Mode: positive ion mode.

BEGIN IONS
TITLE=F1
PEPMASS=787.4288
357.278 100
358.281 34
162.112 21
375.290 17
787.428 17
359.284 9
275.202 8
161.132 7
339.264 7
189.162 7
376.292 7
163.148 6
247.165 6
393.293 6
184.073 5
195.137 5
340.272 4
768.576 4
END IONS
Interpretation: Fragments with one fitting formula: 163.148 C12H19+, 161.132 C12H17+. tR 5.9 min.

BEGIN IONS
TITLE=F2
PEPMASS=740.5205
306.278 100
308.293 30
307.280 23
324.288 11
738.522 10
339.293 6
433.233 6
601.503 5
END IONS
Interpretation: [M+H]+ of C41H74NO8P; a weak lead is LNAPE 18:2/N-18:2, CCCCCC=CCC=CCCCCCCCC(=O)NCCOP(=O)(O)OCC(O)COC(=O)CCCCCCCC=CCC=CCCCCC or something close to it. tR 8.2 min.
Candidates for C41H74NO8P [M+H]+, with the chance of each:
- LNAPE 18:2/N-18:2, CCCCCC=CCC=CCCCCCCCC(=O)NCCOP(=O)(O)OCC(O)COC(=O)CCCCCCCC=CCC=CCCCCC: 0.59
- none of these: 0.41
Annotated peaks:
- 306.278 C20H36NO+
- 308.293 C20H38NO+
- 324.288 C20H38NO2+
- 433.233 C21H38O7P+

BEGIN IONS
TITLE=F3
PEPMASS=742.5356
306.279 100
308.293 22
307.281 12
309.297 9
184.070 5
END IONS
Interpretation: Tentative composition C41H77NO8P+. Likely class: Glycerophospholipids. tR 8.3 min.
Candidates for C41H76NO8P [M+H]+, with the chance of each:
- LNAPE 18:1/N-18:2, CCCCCC=CCC=CCCCCCCCC(=O)NCCOP(=O)(O)OCC(O)COC(=O)CCCCCCCC=CCCCCCCCC: 0.30
- none of these: 0.70
Annotated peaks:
- 306.279 C20H36NO+
- 308.293 C20H38NO+

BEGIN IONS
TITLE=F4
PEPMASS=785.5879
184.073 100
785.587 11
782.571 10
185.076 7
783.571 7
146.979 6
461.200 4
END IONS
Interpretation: Tentatively the lipid PC 36:3 (C44H82NO8P, [M+H]+). What was isolated is the M+1 isotope of that ion. tR 8.9 min.

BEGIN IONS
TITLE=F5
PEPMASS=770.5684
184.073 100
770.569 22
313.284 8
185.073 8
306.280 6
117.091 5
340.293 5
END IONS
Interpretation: Tentative composition C43H81NO8P+. Likely class: Glycerophospholipids. tR 10.8 min.
Annotated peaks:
- 117.091 C6H13O2+
- 184.073 C5H15NO4P+
- 306.280 C20H36NO+
- 770.569 precursor

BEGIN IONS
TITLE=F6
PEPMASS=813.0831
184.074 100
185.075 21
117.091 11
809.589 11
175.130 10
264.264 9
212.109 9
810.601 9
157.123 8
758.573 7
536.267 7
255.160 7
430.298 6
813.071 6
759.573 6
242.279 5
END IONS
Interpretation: Fragments with one fitting formula: 157.123 C9H17O2+, 117.091 C6H13O2+. tR 11.6 min.

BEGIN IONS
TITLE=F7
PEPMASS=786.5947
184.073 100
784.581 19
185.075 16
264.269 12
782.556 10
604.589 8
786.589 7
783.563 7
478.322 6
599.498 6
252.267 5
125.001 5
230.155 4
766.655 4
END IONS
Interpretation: Tentative composition C44H85NO8P+. A better scan would help confirm this. tR 11.7 min.
Annotated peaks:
- 184.073 C5H15NO4P+
- 230.155 C15H20NO+
- 252.267 C17H34N+
- 264.269 C18H34N+

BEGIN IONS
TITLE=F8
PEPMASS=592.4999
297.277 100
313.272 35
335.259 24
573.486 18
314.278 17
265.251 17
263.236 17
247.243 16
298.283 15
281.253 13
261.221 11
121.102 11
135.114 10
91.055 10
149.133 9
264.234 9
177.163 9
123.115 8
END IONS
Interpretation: Fragments with one fitting formula: 121.102 C9H13+. tR 11.9 min.

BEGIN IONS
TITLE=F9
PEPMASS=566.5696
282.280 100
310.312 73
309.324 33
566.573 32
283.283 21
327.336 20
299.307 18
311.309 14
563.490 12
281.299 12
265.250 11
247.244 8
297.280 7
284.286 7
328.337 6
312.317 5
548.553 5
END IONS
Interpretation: Composition C36H73N2O2+; not identified further. What was isolated is the M+1 isotope of that ion. tR 13.2 min.

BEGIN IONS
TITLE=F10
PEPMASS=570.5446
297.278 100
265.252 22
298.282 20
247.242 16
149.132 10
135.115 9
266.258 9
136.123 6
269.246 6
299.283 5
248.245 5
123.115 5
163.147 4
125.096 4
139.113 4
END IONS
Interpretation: Likely formula C35H68O4 ([M+NH4]+, ion C35H72NO4+). Likely class: Fatty Acyls. tR 13.5 min.
Candidates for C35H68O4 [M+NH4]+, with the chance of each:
- 2-hexadecanoyloxypropyl hexadecanoate, CCCCCCCCCCCCCCCC(=O)OCC(C)OC(=O)CCCCCCCCCCCCCCC: 0.30
- 9-hexadecanoyloxynonadecanoic acid, CCCCCCCCCCCCCCCC(=O)OC(CCCCCCCCCC)CCCCCCCC(=O)O: 0.04
- 3-hexadecanoyloxypropyl hexadecanoate, CCCCCCCCCCCCCCCC(=O)OCCCOC(=O)CCCCCCCCCCCCCCC: 0.03
- none of these: 0.63
Annotated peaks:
- 125.096 C8H13O+
- 149.132 C11H17+
- 247.242 C18H31+
- 265.252 C18H33O+
- 269.246 C17H33O2+
- 297.278 C19H37O2+

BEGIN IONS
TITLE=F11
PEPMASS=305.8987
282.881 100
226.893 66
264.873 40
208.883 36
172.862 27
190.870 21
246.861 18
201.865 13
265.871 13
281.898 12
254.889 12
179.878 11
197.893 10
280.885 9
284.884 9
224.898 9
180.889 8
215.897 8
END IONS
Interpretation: Likely inorganic or metal-containing ion. tR 13.8 min.

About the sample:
Sample origin: Homo sapiens
Acquired on: maXis
Study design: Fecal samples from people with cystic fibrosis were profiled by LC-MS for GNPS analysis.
Clinical group: cystic fibrosis
Material: feces
Dataset: CF Fecal study
Tags: cystic fibrosis, fecal
